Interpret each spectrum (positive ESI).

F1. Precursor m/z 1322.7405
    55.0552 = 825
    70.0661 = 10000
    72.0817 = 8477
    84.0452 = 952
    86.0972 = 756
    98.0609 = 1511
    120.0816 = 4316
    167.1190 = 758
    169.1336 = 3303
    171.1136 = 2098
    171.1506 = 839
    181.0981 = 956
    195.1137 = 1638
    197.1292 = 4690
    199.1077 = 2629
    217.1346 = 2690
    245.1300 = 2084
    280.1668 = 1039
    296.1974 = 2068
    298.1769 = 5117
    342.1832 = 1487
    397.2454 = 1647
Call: Low-mass fragments fit 171.1136 C8H15N2O2+, 167.1190 C9H15N2O+, 120.0816 C8H10N+, 98.0609 C5H8NO+, 86.0972 C5H12N+, 84.0452 C4H6NO+. Elutes at 394 s.

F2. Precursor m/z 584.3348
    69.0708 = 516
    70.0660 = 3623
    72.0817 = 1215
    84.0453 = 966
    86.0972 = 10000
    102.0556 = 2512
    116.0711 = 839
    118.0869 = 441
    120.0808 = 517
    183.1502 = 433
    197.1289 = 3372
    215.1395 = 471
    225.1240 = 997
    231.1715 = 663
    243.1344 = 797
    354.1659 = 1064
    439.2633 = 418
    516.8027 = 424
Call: Low-mass fragments fit 120.0808 C8H10N+, 116.0711 C5H10NO2+, 102.0556 C4H8NO2+, 86.0972 C5H12N+. Elutes at 396 s.

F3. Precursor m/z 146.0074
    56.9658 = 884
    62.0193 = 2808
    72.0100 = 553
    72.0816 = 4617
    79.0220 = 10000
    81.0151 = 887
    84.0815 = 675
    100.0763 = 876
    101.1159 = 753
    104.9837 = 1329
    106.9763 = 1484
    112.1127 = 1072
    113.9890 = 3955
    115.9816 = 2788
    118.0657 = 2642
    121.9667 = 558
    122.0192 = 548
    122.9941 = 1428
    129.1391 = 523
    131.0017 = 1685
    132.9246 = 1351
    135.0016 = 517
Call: Unknown. Elutes at 851 s.

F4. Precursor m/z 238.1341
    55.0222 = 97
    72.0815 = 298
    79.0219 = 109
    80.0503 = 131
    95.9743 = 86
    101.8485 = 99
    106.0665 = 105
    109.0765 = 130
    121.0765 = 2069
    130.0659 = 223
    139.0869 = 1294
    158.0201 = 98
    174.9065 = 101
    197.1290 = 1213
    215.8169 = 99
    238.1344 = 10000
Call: Ion formula probably C15H16N3+. This spectrum alone may not be enough to confirm it. Elutes at 481 s.
Peak assignments: 72.0815: C4H10N+ | 80.0503: C5H6N+ | 109.0765: C6H9N2+ | 121.0765: C7H9N2+ | 130.0659: C9H8N+ | 238.1344: precursor

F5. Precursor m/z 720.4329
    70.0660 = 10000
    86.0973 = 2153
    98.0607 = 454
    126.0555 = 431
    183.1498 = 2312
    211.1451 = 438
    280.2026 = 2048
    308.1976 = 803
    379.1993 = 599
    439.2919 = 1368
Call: Ion C35H58N7O9+, likely [M+H]+ of C35H57N7O9; structure open. This scan alone may not settle the call. Elutes at 431 s.
Peak assignments: 70.0660: C4H8N+ | 86.0973: C5H12N+ | 98.0607: C5H8NO+ | 126.0555: C6H8NO2+ | 183.1498: C10H19N2O+ | 211.1451: C11H19N2O2+ | 280.2026: C15H26N3O2+ | 308.1976: C16H26N3O3+ | 379.1993: C18H27N4O5+

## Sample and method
Source: Akkermansia muciniphila
Mass spectrometer: Q Exactive
Study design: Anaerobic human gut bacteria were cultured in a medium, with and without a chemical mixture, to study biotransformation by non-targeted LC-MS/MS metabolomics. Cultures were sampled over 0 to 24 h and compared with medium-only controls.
Time: 18 h
Strain: ATCC BAA-835
Treatment: no chemical mixture (control)
Extract: methanol-water 1:1
Method: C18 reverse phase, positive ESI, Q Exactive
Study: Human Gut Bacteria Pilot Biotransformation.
